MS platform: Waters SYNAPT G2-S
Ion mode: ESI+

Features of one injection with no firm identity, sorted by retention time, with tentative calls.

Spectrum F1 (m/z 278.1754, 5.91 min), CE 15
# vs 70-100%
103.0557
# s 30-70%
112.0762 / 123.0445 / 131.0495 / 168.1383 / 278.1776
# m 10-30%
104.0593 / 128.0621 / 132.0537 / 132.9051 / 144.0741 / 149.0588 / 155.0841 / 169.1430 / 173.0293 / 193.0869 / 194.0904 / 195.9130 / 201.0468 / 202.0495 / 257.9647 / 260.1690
Likely formula C16H23NO3 ([M+H]+, ion C16H24NO3+).
Candidates for C16H23NO3 [M+H]+, with the chance of each: O=C(CCCCc1ccc(O)c(O)c1)N1CCCCC1, p=34%; none of these, p=66%
Annotated peaks: m/z 103.0557 C8H7+; m/z 112.0762 C6H10NO+; m/z 123.0445 C7H7O2+; m/z 131.0495 C9H7O+; m/z 149.0588 C9H9O2+; m/z 168.1383 C10H18NO+; m/z 193.0869 C11H13O3+ loss of C5H11N; m/z 278.1776 precursor

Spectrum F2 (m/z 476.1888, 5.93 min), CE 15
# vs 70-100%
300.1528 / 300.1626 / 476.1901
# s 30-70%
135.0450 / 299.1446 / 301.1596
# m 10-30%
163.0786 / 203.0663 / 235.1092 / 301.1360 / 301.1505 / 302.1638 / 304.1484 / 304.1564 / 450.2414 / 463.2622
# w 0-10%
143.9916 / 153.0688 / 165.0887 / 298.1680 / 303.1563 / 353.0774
Likely formula C22H31NO9 ([M+Na]+, ion C22H31NNaO9+). Another ion of the same compound would help confirm this.
Annotated peaks: m/z 135.0450 C8H7O2+; m/z 165.0887 C8H14NaO2+; m/z 203.0663 C10H12NaO3+; m/z 235.1092 C15H16NaO+; m/z 299.1446 C13H24NaO6+; m/z 301.1505 C11H25O9+; m/z 303.1563 C16H24NaO4+; m/z 304.1564 C17H22NO4+; m/z 476.1901 precursor

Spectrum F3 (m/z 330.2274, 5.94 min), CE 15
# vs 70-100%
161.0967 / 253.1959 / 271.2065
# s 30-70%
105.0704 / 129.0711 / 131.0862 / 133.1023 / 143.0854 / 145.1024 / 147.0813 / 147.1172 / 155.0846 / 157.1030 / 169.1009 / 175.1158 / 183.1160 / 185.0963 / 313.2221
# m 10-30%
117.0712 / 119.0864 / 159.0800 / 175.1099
Ion formula probably C17H32NO5+. A better scan would help confirm this.
Annotated peaks: m/z 105.0704 C8H9+; m/z 117.0712 C9H9+; m/z 119.0864 C9H11+; m/z 129.0711 C10H9+; m/z 131.0862 C10H11+; m/z 133.1023 C10H13+; m/z 143.0854 C11H11+; m/z 145.1024 C11H13+; m/z 147.0813 C10H11O+; m/z 147.1172 C11H15+; m/z 155.0846 C12H11+; m/z 159.0800 C11H11O+; m/z 161.0967 C11H13O+; m/z 169.1009 C13H13+; m/z 183.1160 C14H15+

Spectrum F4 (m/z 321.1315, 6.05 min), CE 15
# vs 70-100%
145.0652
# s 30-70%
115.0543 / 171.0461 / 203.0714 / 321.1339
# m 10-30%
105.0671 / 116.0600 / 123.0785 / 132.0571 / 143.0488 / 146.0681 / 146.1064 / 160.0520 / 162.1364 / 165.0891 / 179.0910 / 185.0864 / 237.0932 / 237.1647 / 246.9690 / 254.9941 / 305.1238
Ion formula probably C15H22NaO6+. Another ion of the same compound would help confirm this.
Annotated peaks: m/z 115.0543 C9H7+; m/z 123.0785 C6H12NaO+; m/z 143.0488 C10H7O+; m/z 145.0652 C10H9O+; m/z 165.0891 C8H14NaO2+; m/z 179.0910 C7H15O5+; m/z 203.0714 C12H11O3+; m/z 321.1339 precursor

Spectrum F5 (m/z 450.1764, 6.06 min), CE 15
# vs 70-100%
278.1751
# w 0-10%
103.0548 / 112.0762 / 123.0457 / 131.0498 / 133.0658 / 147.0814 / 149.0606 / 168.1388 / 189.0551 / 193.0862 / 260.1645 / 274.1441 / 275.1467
Ion formula probably C22H28NO9+. A better scan would help confirm this.
Annotated peaks: m/z 131.0498 C9H7O+; m/z 149.0606 C9H9O2+; m/z 168.1388 C10H18NO+; m/z 189.0551 C11H9O3+; m/z 193.0862 C11H13O3+; m/z 274.1441 C16H20NO3+; m/z 278.1751 C16H24NO3+

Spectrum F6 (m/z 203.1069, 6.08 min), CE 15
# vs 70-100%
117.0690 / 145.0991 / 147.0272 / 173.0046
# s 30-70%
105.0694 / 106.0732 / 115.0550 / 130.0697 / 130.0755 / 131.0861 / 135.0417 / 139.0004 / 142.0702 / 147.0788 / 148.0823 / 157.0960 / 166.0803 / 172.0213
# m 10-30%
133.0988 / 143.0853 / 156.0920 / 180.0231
Ion formula probably C13H15O2+. Some main peaks are unassigned, so the spectrum may be mixed.

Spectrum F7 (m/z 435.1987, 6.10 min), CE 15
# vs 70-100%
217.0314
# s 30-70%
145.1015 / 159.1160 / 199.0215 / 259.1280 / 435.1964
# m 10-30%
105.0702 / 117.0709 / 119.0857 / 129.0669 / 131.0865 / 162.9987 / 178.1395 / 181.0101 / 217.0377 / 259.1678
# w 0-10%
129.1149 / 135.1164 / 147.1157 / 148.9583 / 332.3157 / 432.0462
Ion formula probably C21H32NaO8+.
Annotated peaks: m/z 105.0702 C8H9+; m/z 117.0709 C9H9+; m/z 119.0857 C9H11+; m/z 131.0865 C10H11+; m/z 135.1164 C10H15+; m/z 145.1015 C11H13+; m/z 181.0101 C6H6NaO5+; m/z 199.0215 C6H8NaO6+; m/z 217.0314 C6H10NaO7+; m/z 259.1678 C15H24NaO2+; m/z 435.1964 precursor

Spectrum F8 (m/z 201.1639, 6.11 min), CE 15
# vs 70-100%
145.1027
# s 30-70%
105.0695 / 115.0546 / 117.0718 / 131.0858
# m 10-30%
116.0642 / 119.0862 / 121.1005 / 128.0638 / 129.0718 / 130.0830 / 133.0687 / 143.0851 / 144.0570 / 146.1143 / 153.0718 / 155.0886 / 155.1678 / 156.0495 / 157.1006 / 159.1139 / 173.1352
Ion formula C15H21+; adduct and structure open. Some main peaks are unassigned, so the spectrum may be mixed.

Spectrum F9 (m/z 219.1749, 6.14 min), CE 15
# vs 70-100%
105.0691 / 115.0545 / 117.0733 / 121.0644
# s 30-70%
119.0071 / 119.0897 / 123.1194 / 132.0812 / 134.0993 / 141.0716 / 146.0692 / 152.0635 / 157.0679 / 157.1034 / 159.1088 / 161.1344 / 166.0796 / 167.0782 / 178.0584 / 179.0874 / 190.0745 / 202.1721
Ion formula probably C15H23O+. Some main peaks are unassigned, so the spectrum may be mixed.

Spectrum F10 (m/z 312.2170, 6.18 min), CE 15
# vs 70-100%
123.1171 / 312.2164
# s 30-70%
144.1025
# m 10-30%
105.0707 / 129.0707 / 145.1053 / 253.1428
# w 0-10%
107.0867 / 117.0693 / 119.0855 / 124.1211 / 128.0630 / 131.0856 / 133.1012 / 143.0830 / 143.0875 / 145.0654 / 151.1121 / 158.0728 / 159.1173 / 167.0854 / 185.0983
Likely formula C17H29NO4 ([M+H]+, ion C17H30NO4+).
Annotated peaks: m/z 105.0707 C8H9+; m/z 107.0867 C8H11+; m/z 117.0693 C9H9+; m/z 119.0855 C9H11+; m/z 123.1171 C9H15+; m/z 129.0707 C10H9+; m/z 131.0856 C10H11+; m/z 133.1012 C10H13+; m/z 144.1025 C7H14NO2+; m/z 145.0654 C10H9O+; m/z 151.1121 C10H15O+; m/z 159.1173 C12H15+; m/z 167.0854 C13H11+; m/z 253.1428 C14H21O4+ loss of C3H9N; m/z 312.2164 precursor

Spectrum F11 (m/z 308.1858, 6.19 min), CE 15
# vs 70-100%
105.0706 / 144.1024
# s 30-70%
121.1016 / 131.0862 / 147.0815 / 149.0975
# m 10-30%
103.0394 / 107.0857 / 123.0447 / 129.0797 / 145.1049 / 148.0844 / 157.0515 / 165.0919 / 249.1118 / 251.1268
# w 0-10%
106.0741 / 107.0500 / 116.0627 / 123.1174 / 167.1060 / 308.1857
Likely formula C17H25NO4 ([M+H]+, ion C17H26NO4+).
Annotated peaks: m/z 103.0394 C4H7O3+; m/z 105.0706 C8H9+; m/z 107.0500 C7H7O+; m/z 107.0857 C8H11+; m/z 121.1016 C9H13+; m/z 123.0447 C7H7O2+; m/z 123.1174 C9H15+; m/z 131.0862 C10H11+; m/z 144.1024 C7H14NO2+; m/z 147.0815 C10H11O+; m/z 149.0975 C10H13O+; m/z 165.0919 C10H13O2+; m/z 167.1060 C10H15O2+; m/z 249.1118 C14H17O4+ loss of C3H9N; m/z 251.1268 C14H19O4+ loss of C3H7N; m/z 308.1857 precursor

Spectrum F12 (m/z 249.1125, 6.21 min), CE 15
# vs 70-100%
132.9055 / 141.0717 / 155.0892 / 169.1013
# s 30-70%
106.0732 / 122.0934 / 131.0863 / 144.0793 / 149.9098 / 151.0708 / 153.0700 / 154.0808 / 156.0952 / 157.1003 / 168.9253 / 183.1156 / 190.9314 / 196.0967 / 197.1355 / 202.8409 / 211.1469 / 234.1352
Ion formula probably C14H17O4+. Some main peaks are unassigned, so the spectrum may be mixed.

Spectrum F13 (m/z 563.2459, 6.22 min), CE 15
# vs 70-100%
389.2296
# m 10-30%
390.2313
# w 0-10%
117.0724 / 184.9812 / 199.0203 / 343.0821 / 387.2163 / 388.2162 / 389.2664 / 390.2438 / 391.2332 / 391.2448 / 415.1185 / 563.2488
Ion formula probably C27H40NaO11+.
Candidates for C27H40O11 [M+Na]+, with the chance of each: Tetrahydroaldosterone-3-glucuronide, CC12CCC(OC3OC(C(=O)O)C(O)C(O)C3O)CC1CCC1C2C2CC3(C(O)O2)C(C(=O)CO)CCC13, p=4%; CC12CCC(O)CC1CCC1C2C(=O)CC2(C)C1CCC2(O)C(=O)COC1OC(C(=O)O)C(O)C(O)C1O, p=3%; CC12CCC(OC3OC(C(=O)O)C(O)C(O)C3O)CC1CCC1C2C(=O)CC2(C)C1CCC2(O)C(=O)CO, p=3%; none of these, p=90%

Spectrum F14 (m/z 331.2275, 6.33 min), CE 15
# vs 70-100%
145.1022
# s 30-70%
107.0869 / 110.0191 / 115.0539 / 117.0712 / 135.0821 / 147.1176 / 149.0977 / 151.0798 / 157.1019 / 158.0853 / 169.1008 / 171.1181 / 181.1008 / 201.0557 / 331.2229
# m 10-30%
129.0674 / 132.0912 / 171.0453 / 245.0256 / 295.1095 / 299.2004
Ion formula probably C21H31O3+. Likely class: Steroids and steroid derivatives.
Candidates for C21H30O3 [M+H]+, with the chance of each: Bezisterim, C#CC1(O)CCC2C3C(O)C=C4CC(O)CCC4(C)C3CCC21C, p=24%; C#CC1(O)CCC2C3CC4OC45CC(O)CCC5(C)C3CCC21C, p=3%; C#CCC12CCC3C(C(O)C=C4CC(O)CCC43C)C1CCC2O, p=3%; none of these, p=70%
Annotated peaks: m/z 107.0869 C8H11+; m/z 115.0539 C9H7+; m/z 117.0712 C9H9+; m/z 145.1022 C11H13+; m/z 147.1176 C11H15+; m/z 157.1019 C12H13+; m/z 169.1008 C13H13+; m/z 171.0453 C11H7O2+; m/z 171.1181 C13H15+; m/z 181.1008 C14H13+; m/z 299.2004 C20H27O2+ loss of CH4O

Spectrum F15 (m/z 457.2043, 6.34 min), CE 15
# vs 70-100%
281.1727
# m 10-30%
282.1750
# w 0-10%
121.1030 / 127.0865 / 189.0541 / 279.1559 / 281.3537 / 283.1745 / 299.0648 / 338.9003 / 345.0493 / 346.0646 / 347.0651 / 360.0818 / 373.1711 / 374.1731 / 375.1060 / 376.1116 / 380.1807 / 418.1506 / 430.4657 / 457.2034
Reads as metal adduct ion.

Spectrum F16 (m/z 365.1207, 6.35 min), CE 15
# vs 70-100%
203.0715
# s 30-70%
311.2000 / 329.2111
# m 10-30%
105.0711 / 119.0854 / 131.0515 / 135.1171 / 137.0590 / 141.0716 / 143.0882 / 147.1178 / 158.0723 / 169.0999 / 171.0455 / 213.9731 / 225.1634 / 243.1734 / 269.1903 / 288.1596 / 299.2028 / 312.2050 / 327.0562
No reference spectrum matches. No confident formula. Fragments with one fitting formula: 147.1178 C11H15+, 135.1171 C10H15+, 119.0854 C9H11+, 105.0711 C8H9+.

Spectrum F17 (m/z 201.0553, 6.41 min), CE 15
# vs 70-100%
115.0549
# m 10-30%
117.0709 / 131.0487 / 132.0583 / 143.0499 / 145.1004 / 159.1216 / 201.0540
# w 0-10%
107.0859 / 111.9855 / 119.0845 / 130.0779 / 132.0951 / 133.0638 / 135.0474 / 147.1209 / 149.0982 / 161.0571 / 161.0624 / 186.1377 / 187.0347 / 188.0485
Ion formula probably C12H9O3+.
Annotated peaks: m/z 115.0549 C9H7+ loss of C3H2O3; m/z 117.0709 C9H9+ loss of C3O3; m/z 131.0487 C9H7O+ loss of C3H2O2; m/z 143.0499 C10H7O+ loss of C2H2O2; m/z 201.0540 precursor

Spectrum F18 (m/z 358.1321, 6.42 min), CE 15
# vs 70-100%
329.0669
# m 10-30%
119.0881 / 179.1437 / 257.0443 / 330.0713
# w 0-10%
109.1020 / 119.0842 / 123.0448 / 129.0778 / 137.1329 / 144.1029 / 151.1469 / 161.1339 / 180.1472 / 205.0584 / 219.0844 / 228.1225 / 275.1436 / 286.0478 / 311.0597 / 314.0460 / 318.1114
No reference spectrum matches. No confident formula. Fragments with one fitting formula: 144.1029 C7H14NO2+, 137.1329 C10H17+, 109.1020 C8H13+.

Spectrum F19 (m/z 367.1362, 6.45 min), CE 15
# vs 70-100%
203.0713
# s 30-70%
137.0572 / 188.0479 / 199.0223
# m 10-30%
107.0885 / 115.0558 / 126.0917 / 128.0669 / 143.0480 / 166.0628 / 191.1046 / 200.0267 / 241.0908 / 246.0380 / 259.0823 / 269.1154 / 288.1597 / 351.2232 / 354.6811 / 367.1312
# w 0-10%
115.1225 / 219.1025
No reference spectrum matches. No confident formula. Precursor loses C6H8O6 to 191.1046. Fragments with one fitting formula: 115.1225 C6H15N2+.

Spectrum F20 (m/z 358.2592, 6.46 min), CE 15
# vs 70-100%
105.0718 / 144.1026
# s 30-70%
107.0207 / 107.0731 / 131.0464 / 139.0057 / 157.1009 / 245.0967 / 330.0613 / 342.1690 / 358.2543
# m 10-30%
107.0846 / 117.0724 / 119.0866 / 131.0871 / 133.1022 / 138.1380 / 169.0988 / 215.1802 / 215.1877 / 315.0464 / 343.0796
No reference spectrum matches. No confident formula. Fragments with one fitting formula: 133.1022 C10H13+, 119.0866 C9H11+.

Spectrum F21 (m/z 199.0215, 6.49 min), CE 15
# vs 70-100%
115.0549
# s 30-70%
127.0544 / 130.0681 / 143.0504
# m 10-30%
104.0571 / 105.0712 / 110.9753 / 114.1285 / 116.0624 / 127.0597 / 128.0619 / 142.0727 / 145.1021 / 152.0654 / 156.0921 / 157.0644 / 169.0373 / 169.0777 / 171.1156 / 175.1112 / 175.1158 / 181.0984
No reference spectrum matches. No confident formula. Fragments with one fitting formula: 127.0544 C10H7+.

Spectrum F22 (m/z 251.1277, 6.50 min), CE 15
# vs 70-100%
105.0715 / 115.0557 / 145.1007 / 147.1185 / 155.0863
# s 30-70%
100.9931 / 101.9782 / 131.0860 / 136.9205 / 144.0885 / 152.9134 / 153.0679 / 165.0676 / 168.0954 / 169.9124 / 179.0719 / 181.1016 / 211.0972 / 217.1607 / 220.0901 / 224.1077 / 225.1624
Ion formula C14H19O4+; adduct and structure open. Some main peaks are unassigned, so the spectrum may be mixed.
